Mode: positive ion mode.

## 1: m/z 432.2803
  51.081=30
  87.044=39
  89.060=999 C4H9O2+
  105.070=678 C8H9+
  121.065=190 C8H9O+
  133.086=646 C6H13O3+
  147.065=57 C6H11O4+
  154.087=42 C8H12NO2+
  159.063=38
  172.097=47 C8H14NO3+
  177.112=146 C8H17O4+
  400.042=51
  415.258=60
Interpretation: Tentatively Nonaethylene glycol, OCCOCCOCCOCCOCCOCCOCCOCCOCCO (C18H38O10, [M+NH4]+). Likely class: Organooxygen compounds. Elutes at 2.6 min.
Candidates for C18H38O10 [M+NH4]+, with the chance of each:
- Nonaethylene glycol, OCCOCCOCCOCCOCCOCCOCCOCCOCCO (0.70)
- other (0.30)

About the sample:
Organism or sample type: Pseudomonas psychrophila
Mass spectrometer: Q Exactive
Preparation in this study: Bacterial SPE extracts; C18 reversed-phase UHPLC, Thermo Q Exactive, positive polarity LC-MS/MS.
Dose: 3 mM
Method: C18 RP, positive, Q Exactive
Treatment: 3 mM iron added
Study: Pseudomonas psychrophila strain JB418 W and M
Tags: bacteria, cheese culture
Accession: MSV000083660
